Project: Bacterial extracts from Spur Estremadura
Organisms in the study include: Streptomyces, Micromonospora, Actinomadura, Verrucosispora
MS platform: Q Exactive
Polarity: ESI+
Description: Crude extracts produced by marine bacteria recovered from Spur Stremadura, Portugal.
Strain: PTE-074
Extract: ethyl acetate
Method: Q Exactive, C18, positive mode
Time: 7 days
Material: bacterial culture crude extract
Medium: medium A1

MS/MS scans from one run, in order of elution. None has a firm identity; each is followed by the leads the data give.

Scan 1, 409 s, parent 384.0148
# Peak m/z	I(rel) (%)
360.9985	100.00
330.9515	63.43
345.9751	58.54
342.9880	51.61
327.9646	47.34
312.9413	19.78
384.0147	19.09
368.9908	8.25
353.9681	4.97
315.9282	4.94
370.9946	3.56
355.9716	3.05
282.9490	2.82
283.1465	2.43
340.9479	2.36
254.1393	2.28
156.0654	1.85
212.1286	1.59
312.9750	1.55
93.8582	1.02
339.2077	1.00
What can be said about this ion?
Likely inorganic or metal-containing ion. (p = 0.80)

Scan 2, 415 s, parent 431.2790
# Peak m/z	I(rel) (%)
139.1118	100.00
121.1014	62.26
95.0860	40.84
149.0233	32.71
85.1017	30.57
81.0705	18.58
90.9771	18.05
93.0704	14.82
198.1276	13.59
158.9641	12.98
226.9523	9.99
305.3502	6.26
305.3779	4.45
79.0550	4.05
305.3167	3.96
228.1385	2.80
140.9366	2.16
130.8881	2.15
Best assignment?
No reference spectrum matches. Formula candidates: C26H39O5+, score 0.83. The first would be C26H38O5 as [M+H]+. If C26H39O5+: peaks explained: 149.0233 C8H5O3+, 139.1118 C9H15O+, 121.1014 C9H13+, 95.0860 C7H11+, 93.0704 C7H9+, 85.1017 C6H13+, 81.0705 C6H9+, 79.0550 C6H7+.

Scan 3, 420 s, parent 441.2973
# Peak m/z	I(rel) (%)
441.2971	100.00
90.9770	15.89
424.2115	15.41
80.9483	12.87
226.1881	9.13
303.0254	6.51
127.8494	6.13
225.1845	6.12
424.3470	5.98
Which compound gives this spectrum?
Composition C26H42NaO4+; not identified further. This ion alone may not settle the call.

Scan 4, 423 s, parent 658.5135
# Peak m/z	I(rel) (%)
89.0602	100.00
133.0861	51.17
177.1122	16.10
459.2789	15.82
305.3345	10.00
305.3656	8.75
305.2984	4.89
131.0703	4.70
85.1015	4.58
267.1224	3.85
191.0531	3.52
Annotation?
C33H72NO11+; most likely C33H68O11 as [M+NH4]+. No structure assigned. Class: Organooxygen compounds. (p = 0.77).
Assigned peaks: 459.2789 C20H43O11+; 177.1122 C8H17O4+; 133.0861 C6H13O3+; 131.0703 C6H11O3+; 89.0602 C4H9O2+; 85.1015 C6H13+
Structure candidates for C33H68O11 [M+NH4]+, most likely first: C13-Alcohol-10-ethoxylate, CCCCCCCCCCCCCOCCOCCOCCOCCOCCOCCOCCOCCOCCOCCO, p=0.23; CCCCCCCCCCCC(C)OCCOCCOCCOCCOCCOCCOCCOCCOCCOCCO, p=0.20; CC(C)CCCCCCCCCCOCCOCCOCCOCCOCCOCCOCCOCCOCCOCCO, p=0.05; not listed, p=0.52

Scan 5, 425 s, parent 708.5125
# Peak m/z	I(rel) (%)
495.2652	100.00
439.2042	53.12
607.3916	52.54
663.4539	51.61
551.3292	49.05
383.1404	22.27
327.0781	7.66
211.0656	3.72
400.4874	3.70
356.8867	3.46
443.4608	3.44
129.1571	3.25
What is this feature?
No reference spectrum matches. Formula candidates: C44H71NO4P+, score 0.09. Precursor loses C2H7N to 663.4539.

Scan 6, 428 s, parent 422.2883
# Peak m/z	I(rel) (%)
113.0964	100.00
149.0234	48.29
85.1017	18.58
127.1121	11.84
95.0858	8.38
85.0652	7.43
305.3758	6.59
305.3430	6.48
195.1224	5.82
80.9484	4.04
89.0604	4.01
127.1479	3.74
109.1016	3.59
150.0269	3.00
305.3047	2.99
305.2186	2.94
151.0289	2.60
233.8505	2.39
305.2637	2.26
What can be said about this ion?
Best ion formula, uncertain: C24H40NO5+. This scan alone may not settle the call. (p = 0.77).
Assigned peaks: 195.1224 C8H19O5+; 149.0234 C8H5O3+; 127.1121 C8H15O+; 113.0964 C7H13O+; 95.0858 C7H11+; 85.1017 C6H13+; 85.0652 C5H9O+

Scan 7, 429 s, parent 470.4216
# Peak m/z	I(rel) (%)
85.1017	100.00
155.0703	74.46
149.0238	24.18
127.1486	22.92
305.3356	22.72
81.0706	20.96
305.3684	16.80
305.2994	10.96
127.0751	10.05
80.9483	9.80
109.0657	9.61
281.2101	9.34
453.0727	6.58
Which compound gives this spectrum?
[M+NH4]+ of C28H52O4; a weak lead is bis(8-methylnonyl) cyclohexane-1,2-dicarboxylate, CC(C)CCCCCCCOC(=O)C1CCCCC1C(=O)OCCCCCCCC(C)C or something close to it. Class: Fatty Acyls. (p = 0.52).
Assigned peaks: 155.0703 C8H11O3+; 127.1486 C9H19+; 127.0751 C7H11O2+; 109.0657 C7H9O+; 85.1017 C6H13+; 81.0706 C6H9+
Structure candidates for C28H52O4 [M+NH4]+, most likely first: CC(C)CCCCCCCCOC(=O)C1CCCCC1C(=O)OCCCCCCC(C)C, p=0.21; bis(8-methylnonyl) cyclohexane-1,2-dicarboxylate, CC(C)CCCCCCCOC(=O)C1CCCCC1C(=O)OCCCCCCCC(C)C, p=0.11; 1-O-nonyl 2-O-undecyl cyclohexane-1,2-dicarboxylate, CCCCCCCCCCCOC(=O)C1CCCCC1C(=O)OCCCCCCCCC, p=0.05; CCCCCCCCCCCOC(=O)C1CCCCC1C(=O)OCCCCCCC(C)C, p=0.04; not listed, p=0.59

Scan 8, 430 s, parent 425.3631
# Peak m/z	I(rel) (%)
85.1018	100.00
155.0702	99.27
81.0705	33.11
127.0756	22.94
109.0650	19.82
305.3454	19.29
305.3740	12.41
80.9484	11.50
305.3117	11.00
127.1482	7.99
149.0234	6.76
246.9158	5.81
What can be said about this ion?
[M+H]+ of C26H48O4, probably DINCH, CC(C)CCCCCCOC(=O)C1CCCCC1C(=O)OCCCCCCC(C)C. (p = 0.81).
Assigned peaks: 155.0702 C8H11O3+; 127.1482 C9H19+ (piece *CCCCCCC(C)C); 127.0756 C7H11O2+; 109.0650 C7H9O+; 85.1018 C6H13+ (piece *CCCC(C)C); 81.0705 C6H9+
Structure candidates for C26H48O4 [M+H]+, most likely first: DINCH, CC(C)CCCCCCOC(=O)C1CCCCC1C(=O)OCCCCCCC(C)C, p=0.81; dinonyl cyclohexane-1,2-dicarboxylate, CCCCCCCCCOC(=O)C1CCCCC1C(=O)OCCCCCCCCC, p=0.04; not listed, p=0.15

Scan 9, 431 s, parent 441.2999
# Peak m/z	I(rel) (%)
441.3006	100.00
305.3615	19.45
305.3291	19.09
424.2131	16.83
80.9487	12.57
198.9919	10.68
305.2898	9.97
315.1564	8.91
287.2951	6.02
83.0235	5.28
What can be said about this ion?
Best ion formula, uncertain: C28H41O4+. This scan alone may not settle the call.

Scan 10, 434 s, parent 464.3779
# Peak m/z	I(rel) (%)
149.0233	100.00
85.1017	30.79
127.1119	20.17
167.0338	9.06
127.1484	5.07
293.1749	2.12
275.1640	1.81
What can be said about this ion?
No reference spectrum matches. Formula candidates: C25H54NO4S+, score 0.10. Low-mass fragments fit 127.1484 C9H19+, 127.1119 C8H15O+, 85.1017 C6H13+.

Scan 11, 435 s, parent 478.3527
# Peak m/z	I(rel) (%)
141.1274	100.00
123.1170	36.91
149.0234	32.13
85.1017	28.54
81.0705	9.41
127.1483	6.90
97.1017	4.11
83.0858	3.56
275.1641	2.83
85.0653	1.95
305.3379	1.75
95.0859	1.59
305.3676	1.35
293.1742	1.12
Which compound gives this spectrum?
Best ion formula, uncertain: C28H48NO5+. (p = 0.81).
Assigned peaks: 149.0234 C8H5O3+; 141.1274 C9H17O+; 127.1483 C9H19+; 123.1170 C9H15+; 97.1017 C7H13+; 85.1017 C6H13+; 81.0705 C6H9+

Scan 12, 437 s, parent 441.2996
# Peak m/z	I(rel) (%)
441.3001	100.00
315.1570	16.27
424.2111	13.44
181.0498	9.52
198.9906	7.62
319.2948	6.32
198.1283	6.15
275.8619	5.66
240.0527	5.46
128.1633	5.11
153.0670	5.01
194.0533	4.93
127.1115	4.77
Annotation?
Best ion formula, uncertain: C28H41O4+. This scan alone may not settle the call.

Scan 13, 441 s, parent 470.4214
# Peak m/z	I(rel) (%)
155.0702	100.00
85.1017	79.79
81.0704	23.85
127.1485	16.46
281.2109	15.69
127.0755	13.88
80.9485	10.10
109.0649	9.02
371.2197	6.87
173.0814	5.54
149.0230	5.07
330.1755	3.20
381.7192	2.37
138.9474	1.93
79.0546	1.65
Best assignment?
[M+NH4]+ of C28H52O4; a weak lead is bis(8-methylnonyl) cyclohexane-1,2-dicarboxylate, CC(C)CCCCCCCOC(=O)C1CCCCC1C(=O)OCCCCCCCC(C)C or something close to it. Class: Fatty Acyls. (p = 0.52).
Assigned peaks: 173.0814 C8H13O4+; 155.0702 C8H11O3+; 127.1485 C9H19+; 127.0755 C7H11O2+; 109.0649 C7H9O+; 85.1017 C6H13+; 81.0704 C6H9+
Structure candidates for C28H52O4 [M+NH4]+, most likely first: CC(C)CCCCCCCCOC(=O)C1CCCCC1C(=O)OCCCCCCC(C)C, p=0.21; bis(8-methylnonyl) cyclohexane-1,2-dicarboxylate, CC(C)CCCCCCCOC(=O)C1CCCCC1C(=O)OCCCCCCCC(C)C, p=0.11; 1-O-nonyl 2-O-undecyl cyclohexane-1,2-dicarboxylate, CCCCCCCCCCCOC(=O)C1CCCCC1C(=O)OCCCCCCCCC, p=0.05; CCCCCCCCCCCOC(=O)C1CCCCC1C(=O)OCCCCCCC(C)C, p=0.04; not listed, p=0.59

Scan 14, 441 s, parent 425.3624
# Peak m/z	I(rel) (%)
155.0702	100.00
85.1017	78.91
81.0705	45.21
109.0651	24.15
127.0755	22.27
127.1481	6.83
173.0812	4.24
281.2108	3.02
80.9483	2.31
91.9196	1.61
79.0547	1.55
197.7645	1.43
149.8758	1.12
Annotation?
[M+H]+ of C26H48O4, probably DINCH, CC(C)CCCCCCOC(=O)C1CCCCC1C(=O)OCCCCCCC(C)C. (p = 0.82).
Assigned peaks: 173.0812 C8H13O4+; 155.0702 C8H11O3+; 127.1481 C9H19+ (piece *CCCCCCC(C)C); 127.0755 C7H11O2+; 109.0651 C7H9O+; 85.1017 C6H13+ (piece *CCCC(C)C); 81.0705 C6H9+
Structure candidates for C26H48O4 [M+H]+, most likely first: DINCH, CC(C)CCCCCCOC(=O)C1CCCCC1C(=O)OCCCCCCC(C)C, p=0.82; dinonyl cyclohexane-1,2-dicarboxylate, CCCCCCCCCOC(=O)C1CCCCC1C(=O)OCCCCCCCCC, p=0.04; not listed, p=0.14

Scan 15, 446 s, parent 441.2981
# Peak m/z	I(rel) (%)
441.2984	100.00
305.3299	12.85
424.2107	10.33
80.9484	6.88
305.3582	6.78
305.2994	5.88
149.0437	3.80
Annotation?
Best ion formula, uncertain: C26H42NaO4+. This scan alone may not settle the call.

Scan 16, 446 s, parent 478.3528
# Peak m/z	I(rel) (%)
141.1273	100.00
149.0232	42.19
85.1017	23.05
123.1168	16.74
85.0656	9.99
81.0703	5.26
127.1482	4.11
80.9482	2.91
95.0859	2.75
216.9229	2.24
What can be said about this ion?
Best ion formula, uncertain: C28H48NO5+. (p = 0.81).
Assigned peaks: 149.0232 C8H5O3+; 141.1273 C9H17O+; 127.1482 C9H19+; 123.1168 C9H15+; 85.1017 C6H13+; 85.0656 C5H9O+; 81.0703 C6H9+
